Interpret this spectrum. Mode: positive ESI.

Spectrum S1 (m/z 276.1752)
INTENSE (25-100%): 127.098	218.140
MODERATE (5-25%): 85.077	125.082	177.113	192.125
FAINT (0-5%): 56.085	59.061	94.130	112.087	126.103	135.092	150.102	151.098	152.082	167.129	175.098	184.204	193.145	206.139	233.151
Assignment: Ion formula C20H22N+; adduct and structure open. This scan alone may not settle the call. Some main peaks are unassigned, so the spectrum may be mixed. Retention time: 10.8 min.

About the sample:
Source given for the study: chemicals
Instrument: Q Exactive Plus
Material: cyclobenzaprine
Setting: Metal surface
Time: 45 min
Dose: 0.0001 uM
Project: Swabbing Project Massive Documents data
